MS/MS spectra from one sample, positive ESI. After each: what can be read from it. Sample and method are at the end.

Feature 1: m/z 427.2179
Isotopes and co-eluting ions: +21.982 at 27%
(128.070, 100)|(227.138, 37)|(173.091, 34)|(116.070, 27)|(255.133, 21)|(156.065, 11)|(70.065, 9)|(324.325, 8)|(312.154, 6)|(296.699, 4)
Best ion formula, uncertain: C19H31N4O7+. (p = 0.57). RT = 3.1 min Collision energy 35.
Peak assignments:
m/z 70.065 C4H8N+
m/z 116.070 C5H10NO2+
m/z 128.070 C6H10NO2+
m/z 156.065 C7H10NO3+
m/z 173.091 C7H13N2O3+
m/z 227.138 C11H19N2O3+
m/z 255.133 C12H19N2O4+
m/z 312.154 C14H22N3O5+

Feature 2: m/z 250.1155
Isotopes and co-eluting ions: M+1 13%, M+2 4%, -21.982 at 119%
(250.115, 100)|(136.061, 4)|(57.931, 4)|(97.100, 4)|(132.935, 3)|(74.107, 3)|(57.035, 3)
Composition C10H17N3NaO3+; not identified further. This ion alone may not settle the call. RT = 3.3 min Collision energy 35.

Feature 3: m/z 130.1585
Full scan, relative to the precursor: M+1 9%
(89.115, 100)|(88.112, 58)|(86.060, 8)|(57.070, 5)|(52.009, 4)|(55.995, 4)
Composition C8H20N+; not identified further. Some main peaks are unassigned, so the spectrum may be mixed. RT = 2.9 min Collision energy 35.

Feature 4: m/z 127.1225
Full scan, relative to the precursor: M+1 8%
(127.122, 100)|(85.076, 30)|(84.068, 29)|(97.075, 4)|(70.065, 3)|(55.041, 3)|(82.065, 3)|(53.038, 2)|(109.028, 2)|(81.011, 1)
[M+H]+ of C7H14N2; best candidate, uncertain: 2-butyl-4,5-dihydro-1H-imidazole, CCCCC1=NCCN1. (p = 0.53). RT = 3.1 min Collision energy 35.
Peak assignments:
m/z 53.038 C4H5+ (C3H10N2 lost)
m/z 70.065 C4H8N+ (C3H7N lost)
m/z 82.065 C5H8N+ (C2H7N lost)
m/z 85.076 C4H9N2+ (C3H6 lost)
m/z 97.075 C5H9N2+ (C2H6 lost)
m/z 127.122 C7H15N2+ (precursor)
Ranked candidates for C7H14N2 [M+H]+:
2-butyl-4,5-dihydro-1H-imidazole, CCCCC1=NCCN1: 0.53
4-butyl-2,3-dihydro-1H-imidazole, CCCCC1=CNCN1: 0.05
other: 0.42

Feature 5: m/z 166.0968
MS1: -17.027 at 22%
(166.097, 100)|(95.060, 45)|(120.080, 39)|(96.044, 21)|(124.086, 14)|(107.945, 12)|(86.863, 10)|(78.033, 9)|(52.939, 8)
Ion C8H12N3O+, likely [M+H]+ of C8H11N3O; structure open. (p = 0.89). RT = 3.0 min Collision energy 35.
Peak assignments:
m/z 78.033 C5H4N+ (C3H8N2O lost)
m/z 95.060 C5H7N2+ (C3H5NO lost)
m/z 96.044 C5H6NO+ (C3H6N2 lost)
m/z 124.086 C6H10N3+ (C2H2O lost)
m/z 166.097 C8H12N3O+ (precursor)

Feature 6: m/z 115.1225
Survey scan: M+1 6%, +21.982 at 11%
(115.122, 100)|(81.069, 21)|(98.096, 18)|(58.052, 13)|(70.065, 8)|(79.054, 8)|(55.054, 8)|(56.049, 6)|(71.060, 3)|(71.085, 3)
Ion C6H15N2+, likely [M+H]+ of C6H14N2; structure open. (p = 0.99). RT = 3.2 min Collision energy 35.
Peak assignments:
m/z 55.054 C4H7+ (C2H8N2 lost)
m/z 56.049 C3H6N+ (C3H9N lost)
m/z 70.065 C4H8N+ (C2H7N lost)
m/z 71.060 C3H7N2+ (C3H8 lost)
m/z 71.085 C5H11+ (CH4N2 lost)
m/z 98.096 C6H12N+ (NH3 lost)
m/z 115.122 C6H15N2+ (precursor)
Ranked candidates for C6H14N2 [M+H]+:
hexanimidamide, CCCCCC(=N)N: 0.23
4-methylpentanimidamide, CC(C)CCC(=N)N: 0.05
other: 0.72

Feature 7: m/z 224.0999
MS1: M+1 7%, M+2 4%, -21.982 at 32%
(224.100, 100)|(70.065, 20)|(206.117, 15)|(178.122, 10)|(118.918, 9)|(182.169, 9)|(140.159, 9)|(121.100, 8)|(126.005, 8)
Best ion formula, uncertain: C8H15N3NaO3+. This ion alone may not settle the call. RT = 3.1 min Collision energy 35.

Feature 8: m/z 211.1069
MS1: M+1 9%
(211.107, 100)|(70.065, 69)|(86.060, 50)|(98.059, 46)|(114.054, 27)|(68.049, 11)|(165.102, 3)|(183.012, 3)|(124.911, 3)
Tentatively Cyclic-Pro-hyp, O=C1C2CC(O)CN2C(=O)C2CCCN12 or a related isomer (C10H14N2O3, [M+H]+). (p = 0.60). RT = 3.1 min Collision energy 35.
Peak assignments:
m/z 68.049 C4H6N+
m/z 70.065 C4H8N+
m/z 86.060 C4H8NO+
m/z 98.059 C5H8NO+
m/z 114.054 C5H8NO2+ (C5H7NO lost)
m/z 165.102 C9H13N2O+ (CH2O2 lost)
m/z 211.107 C10H15N2O3+ (precursor)
Ranked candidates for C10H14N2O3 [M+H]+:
Cyclic-Pro-hyp, O=C1C2CC(O)CN2C(=O)C2CCCN12: 0.60
other: 0.40

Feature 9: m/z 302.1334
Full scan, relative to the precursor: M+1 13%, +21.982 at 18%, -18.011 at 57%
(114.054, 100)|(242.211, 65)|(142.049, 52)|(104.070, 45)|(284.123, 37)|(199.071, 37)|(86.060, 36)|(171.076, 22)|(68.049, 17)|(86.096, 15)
Ion C12H20N3O6+, likely [M+H]+ of C12H19N3O6; structure open. (p = 0.76). RT = 3.2 min Collision energy 35.
Peak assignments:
m/z 68.049 C4H6N+
m/z 86.060 C4H8NO+
m/z 86.096 C5H12N+
m/z 104.070 C4H10NO2+
m/z 114.054 C5H8NO2+
m/z 142.049 C6H8NO3+
m/z 171.076 C7H11N2O3+
m/z 199.071 C8H11N2O4+
m/z 284.123 C12H18N3O5+ (H2O lost)

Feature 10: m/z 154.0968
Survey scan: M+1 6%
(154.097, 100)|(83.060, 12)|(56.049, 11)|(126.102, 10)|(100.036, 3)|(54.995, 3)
Ion C7H12N3O+, likely [M+H]+ of C7H11N3O; structure open. (p = 0.75). RT = 3.1 min Collision energy 35.
Peak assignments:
m/z 56.049 C3H6N+ (C4H6N2O lost)
m/z 83.060 C4H7N2+ (C3H5NO lost)
m/z 126.102 C6H12N3+ (CO lost)
m/z 154.097 C7H12N3O+ (precursor)
Ranked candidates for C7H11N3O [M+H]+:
O=C1CN=C2NCCCN2C1 (in silico): 0.10
other: 0.90

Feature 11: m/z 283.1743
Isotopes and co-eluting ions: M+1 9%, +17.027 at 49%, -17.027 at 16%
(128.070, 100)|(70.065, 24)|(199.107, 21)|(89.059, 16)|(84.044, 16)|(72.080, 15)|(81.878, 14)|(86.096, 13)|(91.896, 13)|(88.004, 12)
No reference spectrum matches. No formula scored well. RT = 3.1 min Collision energy 35.

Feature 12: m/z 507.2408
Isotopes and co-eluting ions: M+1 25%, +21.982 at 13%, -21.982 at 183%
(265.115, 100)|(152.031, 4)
Best ion formula, uncertain: C22H36N4NaO8+. (p = 0.73). RT = 3.1 min Collision energy 35.
Peak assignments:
m/z 152.031 C5H7NNaO3+
m/z 265.115 C11H18N2NaO4+

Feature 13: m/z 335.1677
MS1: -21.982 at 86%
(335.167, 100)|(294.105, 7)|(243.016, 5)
Composition C14H24N4NaO4+; not identified further. This ion alone may not settle the call. RT = 3.0 min Collision energy 35.

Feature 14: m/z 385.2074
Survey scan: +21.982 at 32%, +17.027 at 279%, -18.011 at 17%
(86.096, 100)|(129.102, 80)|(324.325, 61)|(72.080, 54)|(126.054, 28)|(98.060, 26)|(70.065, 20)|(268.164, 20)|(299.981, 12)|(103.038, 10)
Ion C17H29N4O6+, likely [M+H]+ of C17H28N4O6; structure open. This ion alone may not settle the call. (p = 0.73). RT = 3.2 min Collision energy 35.
Peak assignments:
m/z 70.065 C4H8N+
m/z 72.080 C4H10N+
m/z 86.096 C5H12N+
m/z 98.060 C5H8NO+
m/z 103.038 C4H7O3+
m/z 126.054 C6H8NO2+
m/z 129.102 C6H13N2O+
m/z 268.164 C13H22N3O3+

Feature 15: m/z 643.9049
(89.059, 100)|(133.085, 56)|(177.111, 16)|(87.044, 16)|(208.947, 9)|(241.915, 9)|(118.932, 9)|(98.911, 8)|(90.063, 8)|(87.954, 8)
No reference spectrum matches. No formula scored well. The spectrum may be mixed. RT = 3.0 min Collision energy 35.

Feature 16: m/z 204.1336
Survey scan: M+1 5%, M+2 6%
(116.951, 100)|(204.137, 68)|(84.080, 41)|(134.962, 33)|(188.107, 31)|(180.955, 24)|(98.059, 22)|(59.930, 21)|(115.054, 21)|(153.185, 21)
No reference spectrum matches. No formula scored well. RT = 3.1 min Collision energy 35.

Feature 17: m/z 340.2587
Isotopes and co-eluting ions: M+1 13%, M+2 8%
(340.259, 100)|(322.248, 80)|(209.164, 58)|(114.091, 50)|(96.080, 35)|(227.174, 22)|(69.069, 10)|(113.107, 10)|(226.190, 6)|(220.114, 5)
[M+H]+ of C18H33N3O3, probably O=C1CCCCCNC(=O)CCCCCNC(=O)CCCCCN1. Likely class: Lactams. (p = 0.75). RT = 3.1 min Collision energy 35.
Peak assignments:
m/z 69.069 C5H9+
m/z 96.080 C6H10N+
m/z 113.107 C6H13N2+
m/z 114.091 C6H12NO+
m/z 209.164 C12H21N2O+
m/z 226.190 C12H24N3O+
m/z 227.174 C12H23N2O2+
m/z 322.248 C18H32N3O2+ (H2O lost)
m/z 340.259 C18H34N3O3+ (precursor)
Ranked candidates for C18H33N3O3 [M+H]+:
O=C1CCCCCNC(=O)CCCCCNC(=O)CCCCCN1: 0.75
other: 0.25

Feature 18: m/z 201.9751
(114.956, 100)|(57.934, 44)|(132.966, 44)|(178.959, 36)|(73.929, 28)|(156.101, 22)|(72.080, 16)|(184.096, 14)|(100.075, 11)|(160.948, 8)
Likely inorganic or metal-containing ion. (p = 0.80). RT = 3.2 min Collision energy 35.

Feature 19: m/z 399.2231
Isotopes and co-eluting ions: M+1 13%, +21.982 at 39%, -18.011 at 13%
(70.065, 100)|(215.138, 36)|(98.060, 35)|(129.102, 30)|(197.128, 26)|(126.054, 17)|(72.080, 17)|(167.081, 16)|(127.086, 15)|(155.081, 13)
Ion C18H31N4O6+, likely [M+H]+ of C18H30N4O6; structure open. (p = 0.84). RT = 3.1 min Collision energy 35.
Peak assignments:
m/z 70.065 C4H8N+
m/z 72.080 C4H10N+
m/z 98.060 C5H8NO+
m/z 126.054 C6H8NO2+
m/z 127.086 C6H11N2O+
m/z 129.102 C6H13N2O+
m/z 155.081 C7H11N2O2+
m/z 167.081 C8H11N2O2+
m/z 197.128 C10H17N2O2+
m/z 215.138 C10H19N2O3+

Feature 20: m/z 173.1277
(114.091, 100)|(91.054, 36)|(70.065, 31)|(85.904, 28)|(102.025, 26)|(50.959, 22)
Ion C8H17N2O2+, likely [M+H]+ of C8H16N2O2; structure open. (p = 0.77) The spectrum may be mixed. RT = 2.9 min Collision energy 35.
Peak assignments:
m/z 70.065 C4H8N+
m/z 91.054 C7H7+ (CH10N2O2 lost)
m/z 114.091 C6H12NO+ (C2H5NO lost)

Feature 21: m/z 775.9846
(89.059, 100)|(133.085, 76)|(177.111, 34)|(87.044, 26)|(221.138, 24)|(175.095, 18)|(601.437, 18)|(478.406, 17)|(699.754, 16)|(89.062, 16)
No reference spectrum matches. No formula scored well. The spectrum may be mixed. RT = 3.0 min Collision energy 35.

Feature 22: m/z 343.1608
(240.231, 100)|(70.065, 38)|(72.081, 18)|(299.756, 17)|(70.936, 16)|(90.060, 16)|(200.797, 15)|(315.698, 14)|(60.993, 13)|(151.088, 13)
Best ion formula, uncertain: C14H23N4O6+. This scan alone may not settle the call. Some main peaks are unassigned, so the spectrum may be mixed. The spectrum may be mixed. RT = 3.1 min Collision energy 35.

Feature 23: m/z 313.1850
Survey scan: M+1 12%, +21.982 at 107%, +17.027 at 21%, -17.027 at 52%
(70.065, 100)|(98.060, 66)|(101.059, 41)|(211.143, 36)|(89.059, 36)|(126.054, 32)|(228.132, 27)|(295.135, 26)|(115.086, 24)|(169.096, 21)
Composition C14H25N4O4+; not identified further. Likely class: Carboxylic acids and derivatives. This scan alone may not settle the call. (p = 0.93). RT = 3.0 min Collision energy 35.
Peak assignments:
m/z 70.065 C4H8N+
m/z 98.060 C5H8NO+
m/z 101.059 C5H9O2+
m/z 115.086 C5H11N2O+
m/z 126.054 C6H8NO2+
m/z 169.096 C8H13N2O2+
m/z 211.143 C11H19N2O2+
Ranked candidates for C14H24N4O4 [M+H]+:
CC(C)CC(NC(=O)C1CCCN1C=O)C(=O)NCC(N)=O: 0.09
CCC(C)C(NC(=O)C1CCCN1C=O)C(=O)NCC(N)=O (in silico): 0.03
other: 0.88

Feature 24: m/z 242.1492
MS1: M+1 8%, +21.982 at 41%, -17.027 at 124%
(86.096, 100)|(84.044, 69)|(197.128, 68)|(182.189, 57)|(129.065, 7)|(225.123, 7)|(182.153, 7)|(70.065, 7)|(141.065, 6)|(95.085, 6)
Tentatively CC(C)CC1NC(=O)C(CCC(N)=O)NC1=O or a related isomer (C11H19N3O3, [M+H]+). (p = 0.61). RT = 3.0 min Collision energy 35.
Peak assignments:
m/z 70.065 C4H8N+
m/z 84.044 C4H6NO+
m/z 86.096 C5H12N+
m/z 95.085 C7H11+
m/z 129.065 C5H9N2O2+
m/z 141.065 C6H9N2O2+
m/z 197.128 C10H17N2O2+ (CH3NO lost)
m/z 225.123 C11H17N2O3+ (NH3 lost)
Ranked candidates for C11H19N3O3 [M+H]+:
CC(C)CC1NC(=O)C(CCC(N)=O)NC1=O: 0.61
other: 0.39

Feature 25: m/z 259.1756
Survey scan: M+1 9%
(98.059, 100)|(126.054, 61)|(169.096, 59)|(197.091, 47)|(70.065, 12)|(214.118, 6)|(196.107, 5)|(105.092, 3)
Best ion formula, uncertain: C11H23N4O3+. (p = 0.77). RT = 3.3 min Collision energy 35.
Peak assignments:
m/z 70.065 C4H8N+
m/z 98.059 C5H8NO+
m/z 126.054 C6H8NO2+
m/z 169.096 C8H13N2O2+ (C3H10N2O lost)
m/z 196.107 C9H14N3O2+ (C2H9NO lost)
m/z 214.118 C9H16N3O3+ (C2H7N lost)

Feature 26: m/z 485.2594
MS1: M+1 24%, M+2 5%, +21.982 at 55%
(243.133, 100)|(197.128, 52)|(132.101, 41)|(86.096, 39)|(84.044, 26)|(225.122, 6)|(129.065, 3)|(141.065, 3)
Best ion formula, uncertain: C22H37N4O8+. Likely class: Carboxylic acids and derivatives. (p = 0.90). RT = 3.1 min Collision energy 35.
Peak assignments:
m/z 84.044 C4H6NO+
m/z 86.096 C5H12N+
m/z 132.101 C6H14NO2+
m/z 197.128 C10H17N2O2+
m/z 225.122 C11H17N2O3+
m/z 243.133 C11H19N2O4+

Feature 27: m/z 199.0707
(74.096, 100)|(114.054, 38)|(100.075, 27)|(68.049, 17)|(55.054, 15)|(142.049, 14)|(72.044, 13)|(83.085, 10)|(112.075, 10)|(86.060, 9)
Composition C8H11N2O4+; not identified further. This scan alone may not settle the call. (p = 0.97) The spectrum may be mixed. RT = 3.1 min Collision energy 35.
Peak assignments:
m/z 55.054 C4H7+
m/z 68.049 C4H6N+
m/z 72.044 C3H6NO+
m/z 83.085 C6H11+
m/z 86.060 C4H8NO+
m/z 100.075 C5H10NO+ (C3HNO3 lost)
m/z 112.075 C6H10NO+ (C2HNO3 lost)
m/z 114.054 C5H8NO2+ (C3H3NO2 lost)
m/z 142.049 C6H8NO3+ (C2H3NO lost)

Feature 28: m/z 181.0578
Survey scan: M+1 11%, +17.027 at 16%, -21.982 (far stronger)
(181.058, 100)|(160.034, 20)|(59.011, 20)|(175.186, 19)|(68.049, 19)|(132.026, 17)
Best ion formula, uncertain: C6H10N2NaO3+. This scan alone may not settle the call. RT = 3.1 min Collision energy 35.

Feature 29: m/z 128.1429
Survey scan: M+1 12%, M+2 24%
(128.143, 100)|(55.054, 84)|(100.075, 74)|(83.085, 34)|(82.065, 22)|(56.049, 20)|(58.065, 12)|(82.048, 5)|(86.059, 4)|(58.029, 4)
Ion C8H18N+, likely [M+H]+ of C8H17N; structure open. (p = 0.88). RT = 3.2 min Collision energy 35.
Peak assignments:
m/z 55.054 C4H7+ (C4H11N lost)
m/z 56.049 C3H6N+ (C5H12 lost)
m/z 58.065 C3H8N+ (C5H10 lost)
m/z 83.085 C6H11+ (C2H7N lost)
m/z 128.143 C8H18N+ (precursor)
Ranked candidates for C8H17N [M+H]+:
N,N-Dimethylcyclohexanamine, CN(C)C1CCCCC1: 0.30
N-Ethylcyclohexylamine, CCNC1CCCCC1: 0.16
other: 0.54

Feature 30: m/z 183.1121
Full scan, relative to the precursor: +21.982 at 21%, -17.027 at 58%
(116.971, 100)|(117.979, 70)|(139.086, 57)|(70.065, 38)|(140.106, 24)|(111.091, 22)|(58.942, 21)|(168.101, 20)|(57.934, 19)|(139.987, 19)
Best ion formula, uncertain: C9H15N2O2+. This scan alone may not settle the call. Some main peaks are unassigned, so the spectrum may be mixed. RT = 2.9 min Collision energy 35.

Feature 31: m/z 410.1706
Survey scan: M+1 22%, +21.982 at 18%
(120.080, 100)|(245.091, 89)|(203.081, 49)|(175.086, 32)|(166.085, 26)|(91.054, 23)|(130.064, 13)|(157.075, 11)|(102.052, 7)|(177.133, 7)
Ion C22H24N3O5+, likely [M+H]+ of C22H23N3O5; structure open. (p = 0.81). RT = 3.2 min Collision energy 35.
Peak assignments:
m/z 91.054 C7H7+
m/z 120.080 C8H10N+
m/z 130.064 C9H8N+
m/z 157.075 C10H9N2+
m/z 166.085 C9H12NO2+
m/z 175.086 C10H11N2O+
m/z 203.081 C11H11N2O2+
m/z 245.091 C13H13N2O3+
Ranked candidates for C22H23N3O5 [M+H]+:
O=C(CC1NC(=O)C(Cc2ccccc2)NC1=O)NC(Cc1ccccc1)C(=O)O (in silico): 0.17
other: 0.83

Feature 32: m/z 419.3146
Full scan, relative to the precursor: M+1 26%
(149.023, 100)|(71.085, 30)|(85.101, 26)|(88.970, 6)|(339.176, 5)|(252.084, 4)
Ion C26H43O4+, likely [M+H]+ of C26H42O4; structure open. (p = 0.96). RT = 3.2 min Collision energy 35.
Peak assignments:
m/z 71.085 C5H11+
m/z 85.101 C6H13+
m/z 149.023 C8H5O3+
Ranked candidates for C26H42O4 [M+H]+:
Diisononyl phthalate, CC(C)CCCCCCOC(=O)c1ccccc1C(=O)OCCCCCCC(C)C: 0.30
Bis(3,5,5-trimethylhexyl) phthalate, CC(CCOC(=O)c1ccccc1C(=O)OCCC(C)CC(C)(C)C)CC(C)(C)C: 0.05
bis(2,4-dimethylheptyl) benzene-1,2-dicarboxylate, CCCC(C)CC(C)COC(=O)c1ccccc1C(=O)OCC(C)CC(C)CCC: 0.03
other: 0.62

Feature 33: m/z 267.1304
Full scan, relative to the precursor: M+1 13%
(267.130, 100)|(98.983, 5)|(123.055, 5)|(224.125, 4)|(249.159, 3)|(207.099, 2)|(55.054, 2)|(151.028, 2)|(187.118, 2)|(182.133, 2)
Best ion formula, uncertain: C11H20N2NaO4+. This scan alone may not settle the call. (p = 0.87). RT = 3.0 min Collision energy 35.
Peak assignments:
m/z 55.054 C4H7+
m/z 123.055 C6H7N2O+
m/z 207.099 C10H16NaO3+ (CH4N2O lost)
m/z 224.125 C10H19NNaO3+ (HNCO lost)
m/z 267.130 C11H20N2NaO4+ (precursor)

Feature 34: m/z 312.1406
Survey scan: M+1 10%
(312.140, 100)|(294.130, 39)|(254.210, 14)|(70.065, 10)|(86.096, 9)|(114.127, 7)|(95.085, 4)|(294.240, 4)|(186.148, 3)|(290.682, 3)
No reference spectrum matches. No formula scored well. Neutral losses: H2O to 294.130. RT = 3.0 min Collision energy 35.

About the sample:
Acquired on: Obitrap ID-X Tribrid
Run type: pooled QC
Method: HILIC, positive ESI, metabolomics
Run details: material: Bone
Study: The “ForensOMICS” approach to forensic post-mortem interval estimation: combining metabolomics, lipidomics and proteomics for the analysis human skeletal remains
